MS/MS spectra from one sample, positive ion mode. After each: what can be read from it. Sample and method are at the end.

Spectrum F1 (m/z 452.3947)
- tall: 57.0702 [C4H9+]	71.0858 [C5H11+]	89.0597	133.0860	239.1483 [C10H23O6+]
- medium: 80.9479	85.1014 [C6H13+]	177.1122	435.3690 [C24H51O6+ loss of NH3]
Annotation: Tentatively CCCCCCCCCCCCCCOCCOCCOCCOCCOCCO or a related isomer (C24H50O6, [M+NH4]+). RT = 5.5 min.
Chance of each structure for C24H50O6 [M+NH4]+: CCCCCCCCCCCCCCOCCOCCOCCOCCOCCO: 54% | something else: 46%

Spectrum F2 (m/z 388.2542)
- tall: 89.0597 [C4H9O2+]	133.0860 [C6H13O3+]	371.2274 [C16H35O9+ loss of NH3]
- medium: 80.9479	87.0442 [C4H7O2+]	177.1121 [C8H17O4+]	388.2546 [C16H38NO9+ precursor]
- short: 283.1720
Annotation: [M+NH4]+ of C16H34O9, probably Octaethylene glycol, OCCOCCOCCOCCOCCOCCOCCOCCO. RT = 5.5 min.
Chance of each structure for C16H34O9 [M+NH4]+: Octaethylene glycol, OCCOCCOCCOCCOCCOCCOCCOCCO: 89% | something else: 11%

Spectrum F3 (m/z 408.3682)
- tall: 71.0858 [C5H11+]	89.0597	133.0859	195.1228 [C8H19O5+]
- medium: 57.0704 [C4H9+]	80.9478	85.1011 [C6H13+]	151.0966 [C6H15O4+]	177.1122	391.3425 [C22H47O5+ loss of NH3]
Annotation: Tentatively 2-[2-[2-(2-tetradecoxyethoxy)ethoxy]ethoxy]ethanol, CCCCCCCCCCCCCCOCCOCCOCCOCCO or a related isomer (C22H46O5, [M+NH4]+). RT = 5.5 min.
Chance of each structure for C22H46O5 [M+NH4]+: 2-[2-[2-(2-tetradecoxyethoxy)ethoxy]ethoxy]ethanol, CCCCCCCCCCCCCCOCCOCCOCCOCCO: 69% | something else: 31%

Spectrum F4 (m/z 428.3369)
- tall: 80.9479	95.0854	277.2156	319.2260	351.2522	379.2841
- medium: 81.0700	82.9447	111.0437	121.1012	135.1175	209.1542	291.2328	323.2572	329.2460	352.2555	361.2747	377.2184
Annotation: Tentative composition C24H46NO5+. Much of the strong signal is not assigned to this ion. RT = 5.5 min

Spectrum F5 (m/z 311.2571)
- tall: 57.0703 [C4H9+]	67.0545 [C5H7+]	73.0287 [C3H5O2+]	81.0700 [C6H9+]	89.0598	95.0856 [C7H11+]	109.1012 [C8H13+]	123.1169 [C9H15+ loss of C10H20O3]	127.1117 [C8H15O+ loss of C11H20O2]	135.1166 [C10H15+ loss of C9H20O3]	169.1224 [C10H17O2+ loss of C9H18O]	279.2316 [C18H31O2+ loss of CH4O]
- medium: 69.0700 [C5H9+]	83.0856 [C6H11+]	121.1010 [C9H13+ loss of C10H22O3]	133.0860	184.8886	270.2782
Annotation: Probably FA 18:2;O methyl ester, C19H34O3, as [M+H]+. RT = 5.5 min

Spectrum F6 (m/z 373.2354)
- tall: 73.0287 [C3H5O2+]	89.0597	373.2351 [C23H33O4+ precursor]
- medium: 80.9480	90.9765	133.0858	327.2020
- short: 69.0701 [C5H9+]	81.0700 [C6H9+]	90.0629	95.0857 [C7H11+]	103.0024 [C3H3O4+]	131.0701 [C6H11O3+]	143.0854 [C11H11+]	160.8905	176.1902	177.1116	325.8103
Annotation: Ion C23H33O4+, likely [M+H]+ of C23H32O4; structure open. This scan alone may not settle the call. RT = 5.5 min

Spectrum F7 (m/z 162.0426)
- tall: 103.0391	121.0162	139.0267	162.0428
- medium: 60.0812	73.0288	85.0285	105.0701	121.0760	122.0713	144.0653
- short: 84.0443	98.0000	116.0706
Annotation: Probably not a sample metabolite as such: calcium adduct ion, CaC2H10N4O2+. RT = 5.5 min

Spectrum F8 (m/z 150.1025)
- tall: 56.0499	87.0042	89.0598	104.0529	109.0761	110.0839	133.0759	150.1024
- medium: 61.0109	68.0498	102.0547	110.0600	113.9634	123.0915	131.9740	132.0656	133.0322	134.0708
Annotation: Ion formula C8H12N3+; adduct and structure open. RT = 5.5 min

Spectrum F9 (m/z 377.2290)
- tall: 57.0704 [C4H9+]	156.1384
- medium: 100.0757
Annotation: Tentative composition C20H34NaO5+. This ion alone may not settle the call. RT = 5.5 min

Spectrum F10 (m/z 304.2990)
- tall: 91.0542 [C7H7+]	101.0710	212.2368 [C14H30N+ loss of C7H8]	304.2994 [C21H38N+ precursor]
- medium: 58.0656 [C3H8N+]	90.9766	113.0596
- short: 57.0703 [C4H9+]	59.0608	80.9481	81.0701 [C6H9+]	95.0858 [C7H11+]	200.0607	285.2435	288.6983
Annotation: Likely Benzododecinium, CCCCCCCCCCCC[N+](C)(C)Cc1ccccc1 or a close isomer (C21H38N, [M]+). RT = 5.6 min.
Chance of each structure for C21H38N [M]+: Benzododecinium, CCCCCCCCCCCC[N+](C)(C)Cc1ccccc1: 73% | something else: 27%

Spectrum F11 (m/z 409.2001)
- tall: 57.0704 [C4H9+]	67.0545 [C5H7+]	81.0187	81.0700 [C6H9+]	95.0854 [C7H11+]	156.1383 [C9H18NO+]	250.1773
- medium: 80.9479	89.0597	93.0699 [C7H9+]	94.0264	107.0855 [C8H11+]	109.1013 [C8H13+]	121.1011 [C9H13+]	135.1170 [C10H15+]	164.1047	299.2722	317.2820
Annotation: Tentatively S-(dibutylcarbamoyldisulfanyl) N,N-dibutylcarbamothioate, CCCCN(CCCC)C(=O)SSSC(=O)N(CCCC)CCCC (C18H36N2O2S3, [M+H]+). This scan alone may not settle the call. RT = 5.6 min.
Chance of each structure for C18H36N2O2S3 [M+H]+: S-(dibutylcarbamoyldisulfanyl) N,N-dibutylcarbamothioate, CCCCN(CCCC)C(=O)SSSC(=O)N(CCCC)CCCC: 60% | something else: 40%

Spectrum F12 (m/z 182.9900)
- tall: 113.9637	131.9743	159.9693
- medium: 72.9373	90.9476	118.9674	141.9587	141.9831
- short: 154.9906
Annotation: Likely inorganic or metal-containing ion. RT = 5.6 min

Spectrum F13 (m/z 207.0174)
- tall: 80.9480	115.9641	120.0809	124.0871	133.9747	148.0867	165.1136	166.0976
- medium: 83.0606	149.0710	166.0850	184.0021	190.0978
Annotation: Small ions: 83.0606 C4H7N2+. RT = 5.6 min

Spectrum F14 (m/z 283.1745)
- tall: 73.0287 [C3H5O2+]	89.0597 [C4H9O2+ loss of C8H18O5]	133.0859 [C6H13O3+ loss of C6H14O4]	184.8892	242.2480
- medium: 80.9483	87.0442 [C4H7O2+ loss of C8H20O5]	177.1127 [C8H17O4+ loss of C4H10O3]	231.9005	239.1488 [C10H23O6+ loss of C2H4O]	242.2845
Annotation: Tentatively Hexaethylene glycol, OCCOCCOCCOCCOCCOCCO (C12H26O7, [M+H]+). RT = 5.6 min.
Chance of each structure for C12H26O7 [M+H]+: Hexaethylene glycol, OCCOCCOCCOCCOCCOCCO: 58% | something else: 42%

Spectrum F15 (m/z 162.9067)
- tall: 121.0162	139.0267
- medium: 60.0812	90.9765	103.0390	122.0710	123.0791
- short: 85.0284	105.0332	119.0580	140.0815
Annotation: No confident match or formula. RT = 5.6 min

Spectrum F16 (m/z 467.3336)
- tall: 467.3350 [C25H48NaO6+ precursor]
- medium: 89.0596	133.0858	239.1499 [C10H23O6+]
- short: 57.0704 [C4H9+]	71.0857 [C5H11+]	73.0287 [C3H5O2+]	80.9480	82.9452	85.1012 [C6H13+]	182.8647	191.1781	324.7583
Annotation: Tentative composition C25H48NaO6+. This ion alone may not settle the call. RT = 5.6 min

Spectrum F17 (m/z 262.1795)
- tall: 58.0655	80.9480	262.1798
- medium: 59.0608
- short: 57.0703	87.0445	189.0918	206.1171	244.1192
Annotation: Tentative composition C16H24NO2+. This scan alone may not settle the call. RT = 5.6 min

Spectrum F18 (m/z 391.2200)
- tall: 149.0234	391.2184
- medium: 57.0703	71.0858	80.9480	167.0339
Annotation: Small ions: 71.0858 C5H11+, 57.0703 C4H9+. Tentative formulas, best first: C19H32N2NaO5+ (score 0.08, explains 80%). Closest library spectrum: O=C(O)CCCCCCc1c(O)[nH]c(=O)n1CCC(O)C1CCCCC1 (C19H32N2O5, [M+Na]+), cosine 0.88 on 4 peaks; too weak to name it. RT = 5.7 min

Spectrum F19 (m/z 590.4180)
- tall: 67.0546 [C5H7+]	69.0702 [C5H9+]	81.0700 [C6H9+]	83.0857 [C6H11+]	95.0856 [C7H11+]	129.0546 [C6H9O3+]	357.3502 [C26H45+]	449.3990 [C29H53O3+ loss of C2H8NO4P]
- medium: 57.0340 [C3H5O+]	57.0704 [C4H9+]	91.0544 [C7H7+]	93.0698 [C7H9+]	97.1011 [C7H13+]	109.1013 [C8H13+]	119.0857 [C9H11+]	121.1014 [C9H13+]	133.1013 [C10H13+]	450.4051
Annotation: Tentative composition C31H61NO7P+. RT = 5.7 min

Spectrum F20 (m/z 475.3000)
- tall: 57.0704 [C4H9+]	89.0597	133.0855	251.0465 [C12H12O4P+]	285.2413	307.1081 [C16H20O4P+ loss of C12H24]	363.1716 [C20H28O4P+ loss of C8H16]
- medium: 80.9481	87.0441	95.0857 [C7H11+]	109.1012 [C8H13+]	229.1433	306.1242	308.1114	362.1880	419.2379
- short: 364.1752	439.3394
Annotation: Ion C28H44O4P+, likely [M+H]+ of C28H43O4P; structure open. RT = 5.7 min.
Chance of each structure for C28H43O4P [M+H]+: bis(2,4-ditert-butylphenyl) hydrogen phosphate, CC(C)(C)c1ccc(OP(=O)(O)Oc2ccc(C(C)(C)C)cc2C(C)(C)C)c(C(C)(C)C)c1: 30% | bis(2,6-ditert-butylphenyl) hydrogen phosphate, CC(C)(C)c1cccc(C(C)(C)C)c1OP(=O)(O)Oc1c(C(C)(C)C)cccc1C(C)(C)C: 7% | CC(C)(C)CC(C)(C)c1ccc(OP(=O)(O)Oc2ccc(C(C)(C)CC(C)(C)C)cc2)cc1: 4% | bis(3,5-ditert-butylphenyl) hydrogen phosphate, CC(C)(C)c1cc(OP(=O)(O)Oc2cc(C(C)(C)C)cc(C(C)(C)C)c2)cc(C(C)(C)C)c1: 3% | something else: 56%

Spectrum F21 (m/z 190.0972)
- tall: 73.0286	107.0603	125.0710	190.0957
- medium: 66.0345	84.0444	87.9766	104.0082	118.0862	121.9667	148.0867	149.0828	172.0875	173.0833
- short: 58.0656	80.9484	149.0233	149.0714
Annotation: Neutral losses: H2O to 172.0875, C2H2O to 148.0867. Small ions: 148.0867 C8H10N3+, 107.0603 C6H7N2+, 84.0444 C4H6NO+, 66.0345 C4H4N+, 58.0656 C3H8N+. Often a marker: 84.0444 (glutamate or glutamine fragment); isomers are possible. RT = 5.7 min

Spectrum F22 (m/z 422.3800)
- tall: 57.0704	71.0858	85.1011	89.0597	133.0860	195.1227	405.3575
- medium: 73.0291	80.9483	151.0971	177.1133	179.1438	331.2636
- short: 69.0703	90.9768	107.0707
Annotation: Small ions: 133.0860 C6H13O3+, 89.0597 C4H9O2+, 85.1011 C6H13+, 73.0291 C3H5O2+, 71.0858 C5H11+, 57.0704 C4H9+. Often a marker: 133.0860 (polyethylene glycol unit), 89.0597 (polyethylene glycol unit); isomers are possible. RT = 5.7 min

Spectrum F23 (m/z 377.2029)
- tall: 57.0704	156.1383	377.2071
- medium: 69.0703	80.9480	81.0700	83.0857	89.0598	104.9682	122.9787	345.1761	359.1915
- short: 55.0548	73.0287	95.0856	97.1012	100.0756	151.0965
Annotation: Neutral losses: H2O to 359.1915, CH4O to 345.1761. Small ions: 156.1383 C9H18NO+, 100.0756 C5H10NO+, 97.1012 C7H13+, 95.0856 C7H11+, 89.0598 C4H9O2+, 83.0857 C6H11+, 81.0700 C6H9+, 73.0287 C3H5O2+, 69.0703 C5H9+, 57.0704 C4H9+, 55.0548 C4H7+. Often a marker: 89.0598 (polyethylene glycol unit); isomers are possible. Tentative formulas, best first: C15H29N4O7+ (score 0.25, explains 80%). RT = 5.7 min

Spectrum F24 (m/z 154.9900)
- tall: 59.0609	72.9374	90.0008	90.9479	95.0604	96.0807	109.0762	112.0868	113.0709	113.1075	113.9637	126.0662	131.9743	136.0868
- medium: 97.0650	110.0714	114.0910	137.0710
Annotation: Probably not a sample metabolite as such: iron adduct ion, FeC4H7N2O+. RT = 5.7 min

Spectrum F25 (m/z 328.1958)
- tall: 73.0286 [C3H5O2+]	89.0598 [C4H9O2+]	133.0859 [C6H13O3+ loss of C7H17NO5]	177.1121 [C8H17O4+ loss of C5H13NO4]	283.1745 [C12H27O7+ loss of CH3NO]
- medium: 80.9479	311.1700 [C13H27O8+ loss of NH3]
Annotation: [M+NH4]+ of C13H26O8, probably O=COCCOCCOCCOCCOCCOCCO. Likely class: Carboxylic acids and derivatives. RT = 5.7 min.
Chance of each structure for C13H26O8 [M+NH4]+: O=COCCOCCOCCOCCOCCOCCO: 75% | something else: 25%

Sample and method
Source given for the study: environmental samples
Instrument: Q Exactive
Preparation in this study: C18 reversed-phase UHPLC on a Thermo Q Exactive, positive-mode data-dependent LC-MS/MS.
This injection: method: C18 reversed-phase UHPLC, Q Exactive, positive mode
Project: EMP 500 Metabolomics
